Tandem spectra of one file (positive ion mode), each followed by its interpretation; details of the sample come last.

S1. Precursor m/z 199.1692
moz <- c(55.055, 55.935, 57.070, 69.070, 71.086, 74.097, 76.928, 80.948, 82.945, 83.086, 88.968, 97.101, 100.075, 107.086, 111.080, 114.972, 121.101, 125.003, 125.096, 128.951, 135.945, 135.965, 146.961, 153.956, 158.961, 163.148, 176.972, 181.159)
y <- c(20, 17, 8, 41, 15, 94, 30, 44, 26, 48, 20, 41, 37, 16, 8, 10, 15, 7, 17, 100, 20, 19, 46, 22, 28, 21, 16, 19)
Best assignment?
Ion formula C12H23O2+; adduct and structure open. A better scan would help confirm this. Much of the strong signal is not assigned to this ion. RT = 4.2 min

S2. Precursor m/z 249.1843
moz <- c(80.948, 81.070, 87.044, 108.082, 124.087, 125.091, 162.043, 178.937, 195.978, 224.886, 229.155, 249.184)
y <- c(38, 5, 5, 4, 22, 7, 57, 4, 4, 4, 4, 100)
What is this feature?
Ion formula C16H25O2+; adduct and structure open. A better scan would help confirm this. RT = 4.2 min

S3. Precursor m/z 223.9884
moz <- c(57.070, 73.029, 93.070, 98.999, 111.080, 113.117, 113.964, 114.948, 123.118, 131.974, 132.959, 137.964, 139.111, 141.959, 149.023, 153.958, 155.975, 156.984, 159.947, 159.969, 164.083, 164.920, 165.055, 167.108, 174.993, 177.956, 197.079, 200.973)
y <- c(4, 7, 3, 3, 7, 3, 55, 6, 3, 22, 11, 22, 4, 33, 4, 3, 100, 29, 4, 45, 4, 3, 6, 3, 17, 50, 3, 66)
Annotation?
Reads as inorganic or metal-containing ion. (p = 0.80). RT = 4.3 min

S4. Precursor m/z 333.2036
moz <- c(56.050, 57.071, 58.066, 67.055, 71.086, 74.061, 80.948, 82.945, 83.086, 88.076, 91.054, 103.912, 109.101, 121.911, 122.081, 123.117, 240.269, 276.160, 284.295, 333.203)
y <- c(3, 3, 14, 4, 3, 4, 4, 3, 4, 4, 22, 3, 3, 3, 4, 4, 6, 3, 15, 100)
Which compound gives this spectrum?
Ion formula C18H30NaO4+; adduct and structure open. A better scan would help confirm this. RT = 4.3 min

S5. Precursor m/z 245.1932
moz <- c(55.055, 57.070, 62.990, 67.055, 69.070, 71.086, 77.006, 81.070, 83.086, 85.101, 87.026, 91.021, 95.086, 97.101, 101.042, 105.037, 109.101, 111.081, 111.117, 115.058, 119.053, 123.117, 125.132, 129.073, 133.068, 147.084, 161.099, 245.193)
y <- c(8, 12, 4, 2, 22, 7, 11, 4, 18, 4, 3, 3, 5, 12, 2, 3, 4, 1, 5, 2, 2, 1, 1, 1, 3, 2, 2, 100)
annotation <- c("C4H7+", "C4H9+", "CH3OS+", "C5H7+", "C5H9+", "C5H11+", "C2H5OS+", "C6H9+", "C6H11+", "C6H13+", "C4H7S+", "C3H7OS+", "C7H11+", "C7H13+", "C5H9S+", "C4H9OS+", "C8H13+", NA, "C8H15+", "C6H11S+", "C5H11OS+", "C9H15+", "C9H17+", "C7H13S+", "C6H13OS+", "C7H15OS+", "C8H17OS+", "C14H29OS+ (precursor)")
What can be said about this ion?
Likely formula C14H28OS ([M+H]+, ion C14H29OS+). (p = 0.80). RT = 4.3 min

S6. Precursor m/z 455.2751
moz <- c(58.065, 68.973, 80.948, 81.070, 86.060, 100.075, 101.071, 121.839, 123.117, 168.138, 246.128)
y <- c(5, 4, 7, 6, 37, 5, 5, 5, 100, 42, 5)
annotation <- c(NA, NA, NA, "C6H9+", NA, NA, NA, NA, "C9H15+", NA, NA)
Annotation?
Tentatively the lipid LPG O-15:1 (C21H43O8P, [M+H]+). A better scan would help confirm this. (p = 0.61). RT = 4.3 min

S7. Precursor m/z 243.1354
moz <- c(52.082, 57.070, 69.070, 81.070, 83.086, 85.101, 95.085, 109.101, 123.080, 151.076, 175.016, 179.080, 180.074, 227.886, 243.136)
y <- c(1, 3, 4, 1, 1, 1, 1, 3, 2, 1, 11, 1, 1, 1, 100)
annotation <- c(NA, "C4H9+", "C5H9+", "C6H9+", "C6H11+", "C6H13+", "C7H11+", "C8H13+", "C8H11O+", "C9H11O2+", NA, NA, NA, NA, "C14H20NaO2+ (precursor)")
Best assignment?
Ion formula C14H20NaO2+; adduct and structure open. This ion alone may not settle the call. (p = 0.98). RT = 4.3 min

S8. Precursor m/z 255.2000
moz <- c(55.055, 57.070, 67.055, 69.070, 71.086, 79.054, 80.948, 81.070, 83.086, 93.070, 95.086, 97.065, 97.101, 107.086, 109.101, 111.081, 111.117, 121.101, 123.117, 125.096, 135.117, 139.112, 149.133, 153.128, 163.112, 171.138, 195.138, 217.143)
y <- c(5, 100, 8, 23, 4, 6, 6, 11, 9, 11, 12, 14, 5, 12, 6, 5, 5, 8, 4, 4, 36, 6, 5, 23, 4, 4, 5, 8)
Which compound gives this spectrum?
By mass alone: 55.055 C4H7+. RT = 4.3 min

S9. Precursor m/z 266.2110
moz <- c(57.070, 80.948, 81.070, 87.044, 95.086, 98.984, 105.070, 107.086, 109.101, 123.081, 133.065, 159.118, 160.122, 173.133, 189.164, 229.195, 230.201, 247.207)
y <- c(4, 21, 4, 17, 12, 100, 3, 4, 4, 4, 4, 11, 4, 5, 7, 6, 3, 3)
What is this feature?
By mass alone: 95.086 C7H11+, 87.044 C4H7O2+. RT = 4.3 min

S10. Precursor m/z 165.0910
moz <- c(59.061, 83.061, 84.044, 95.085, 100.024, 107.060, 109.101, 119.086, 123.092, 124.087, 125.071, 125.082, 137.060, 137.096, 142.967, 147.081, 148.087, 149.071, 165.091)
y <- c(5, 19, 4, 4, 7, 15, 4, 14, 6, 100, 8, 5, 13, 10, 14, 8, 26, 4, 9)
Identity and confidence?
Ion formula C10H13O2+; adduct and structure open. RT = 4.3 min

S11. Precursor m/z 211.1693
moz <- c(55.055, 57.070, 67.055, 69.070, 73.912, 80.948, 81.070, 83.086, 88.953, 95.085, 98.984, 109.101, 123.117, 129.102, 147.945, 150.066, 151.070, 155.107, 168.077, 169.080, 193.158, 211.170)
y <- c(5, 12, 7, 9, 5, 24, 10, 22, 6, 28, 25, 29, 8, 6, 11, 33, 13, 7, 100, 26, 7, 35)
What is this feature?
Tentative composition C13H23O2+. Much of the strong signal is not assigned to this ion. RT = 4.3 min

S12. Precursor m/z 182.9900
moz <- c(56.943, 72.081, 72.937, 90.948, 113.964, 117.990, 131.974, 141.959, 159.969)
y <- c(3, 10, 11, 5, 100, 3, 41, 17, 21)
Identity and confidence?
Reads as inorganic or metal-containing ion. (p = 0.80). RT = 4.3 min

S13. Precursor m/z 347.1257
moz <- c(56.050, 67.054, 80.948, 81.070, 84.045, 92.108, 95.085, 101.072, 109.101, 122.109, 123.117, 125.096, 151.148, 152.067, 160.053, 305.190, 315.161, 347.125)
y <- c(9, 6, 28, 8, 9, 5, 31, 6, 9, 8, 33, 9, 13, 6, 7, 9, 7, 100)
annotation <- c(NA, "C5H7+", NA, "C6H9+", NA, NA, "C7H11+", NA, "C8H13+", NA, "C9H15+", "C8H13O+", NA, NA, NA, NA, NA, "C20H20NaO4+ (precursor)")
What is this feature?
Likely formula C20H20O4 ([M+Na]+, ion C20H20NaO4+). This ion alone may not settle the call. (p = 0.81). RT = 4.4 min

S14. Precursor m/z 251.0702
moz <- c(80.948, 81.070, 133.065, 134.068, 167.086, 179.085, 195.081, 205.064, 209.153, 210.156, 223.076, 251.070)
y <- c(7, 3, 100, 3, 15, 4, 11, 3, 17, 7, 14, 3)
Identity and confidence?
Ion formula C16H11O3+; adduct and structure open. RT = 4.4 min

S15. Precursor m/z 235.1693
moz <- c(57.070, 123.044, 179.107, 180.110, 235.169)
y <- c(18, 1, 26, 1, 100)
annotation <- c("C4H9+ (piece *C(C)(C)C)", "C7H7O2+", "C11H15O2+ (piece *c1cc(C=O)cc(C(C)(C)C)c1O)", NA, "C15H23O2+ (precursor)")
Which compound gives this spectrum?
Likely 3,5-Ditert-butyl-4-hydroxybenzaldehyde, CC(C)(C)c1cc(C=O)cc(C(C)(C)C)c1O (C15H22O2, [M+H]+). (p = 0.88). RT = 4.4 min.
Possible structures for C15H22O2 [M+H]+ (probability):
3,5-Ditert-butyl-4-hydroxybenzaldehyde, CC(C)(C)c1cc(C=O)cc(C(C)(C)C)c1O, p=88%
3,5-Di-tert-butylsalicylaldehyde, CC(C)(C)c1cc(C=O)c(O)c(C(C)(C)C)c1, p=6%
something else, p=6%

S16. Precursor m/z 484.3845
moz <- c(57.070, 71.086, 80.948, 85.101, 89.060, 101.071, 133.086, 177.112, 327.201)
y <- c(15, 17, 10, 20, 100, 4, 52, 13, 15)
annotation <- c("C4H9+", "C5H11+", NA, "C6H13+", "C4H9O2+", NA, "C6H13O3+", "C8H17O4+", "C14H31O8+")
Best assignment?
[M+NH4]+ of C24H50O8; a weak lead is CCCCCCCCCCOCCOCCOCCOCCOCCOCCOCCO or something close to it. (p = 0.66). RT = 4.4 min.
Possible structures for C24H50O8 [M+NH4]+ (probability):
CCCCCCCCCCOCCOCCOCCOCCOCCOCCOCCO, p=66%
something else, p=34%

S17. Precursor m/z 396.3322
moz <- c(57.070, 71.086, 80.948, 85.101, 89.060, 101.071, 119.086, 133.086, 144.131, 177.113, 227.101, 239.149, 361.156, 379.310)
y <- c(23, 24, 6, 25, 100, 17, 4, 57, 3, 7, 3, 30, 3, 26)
annotation <- c("C4H9+", "C5H11+", NA, "C6H13+", "C4H9O2+", NA, NA, "C6H13O3+", NA, "C8H17O4+", NA, "C10H23O6+", NA, NA)
Which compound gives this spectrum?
[M+NH4]+ of C20H42O6; a weak lead is 2-[2-[2-[2-(2-decoxyethoxy)ethoxy]ethoxy]ethoxy]ethanol, CCCCCCCCCCOCCOCCOCCOCCOCCO or something close to it. (p = 0.51). RT = 4.4 min.
Possible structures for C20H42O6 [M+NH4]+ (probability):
2-[2-[2-[2-(2-decoxyethoxy)ethoxy]ethoxy]ethoxy]ethanol, CCCCCCCCCCOCCOCCOCCOCCOCCO, p=51%
CCCCC(C)CCCCOCCOCCOCCOCCOCCO, p=6%
CCCCCCC(C)CCOCCOCCOCCOCCOCCO, p=5%
CC(C)CCCCCCCOCCOCCOCCOCCOCCO, p=4%
CCCCCC(C)CCCOCCOCCOCCOCCOCCO, p=4%
something else, p=30%

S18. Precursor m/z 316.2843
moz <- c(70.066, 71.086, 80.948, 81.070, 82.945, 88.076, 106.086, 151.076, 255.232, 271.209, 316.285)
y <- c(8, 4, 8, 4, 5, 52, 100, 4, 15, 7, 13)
annotation <- c("C4H8N+", NA, NA, NA, NA, "C4H10NO+", "C4H12NO2+", NA, "C16H31O2+", NA, "C18H38NO3+ (precursor)")
Annotation?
Likely N,N-bis(2-hydroxyethyl)tetradecanamide, CCCCCCCCCCCCCC(=O)N(CCO)CCO or a close isomer (C18H37NO3, [M+H]+). (p = 0.72). RT = 4.4 min.
Possible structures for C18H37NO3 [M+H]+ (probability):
N,N-bis(2-hydroxyethyl)tetradecanamide, CCCCCCCCCCCCCC(=O)N(CCO)CCO, p=72%
something else, p=28%

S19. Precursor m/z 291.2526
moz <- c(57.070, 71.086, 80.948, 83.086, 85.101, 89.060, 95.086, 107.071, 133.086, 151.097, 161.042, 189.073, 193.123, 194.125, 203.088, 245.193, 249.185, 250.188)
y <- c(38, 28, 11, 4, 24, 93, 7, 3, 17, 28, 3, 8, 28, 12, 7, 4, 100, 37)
annotation <- c("C4H9+", "C5H11+", NA, NA, "C6H13+", NA, "C7H11+", NA, NA, "C6H15O4+", NA, NA, NA, NA, NA, NA, NA, NA)
What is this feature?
Ion formula C16H35O4+; adduct and structure open. (p = 1.00). RT = 4.4 min

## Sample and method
Source given for the study: environmental samples
MS platform: Q Exactive
Preparation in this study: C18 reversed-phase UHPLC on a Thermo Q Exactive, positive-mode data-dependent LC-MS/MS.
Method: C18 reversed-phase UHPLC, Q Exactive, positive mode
Study: EMP 500 Metabolomics
Keywords: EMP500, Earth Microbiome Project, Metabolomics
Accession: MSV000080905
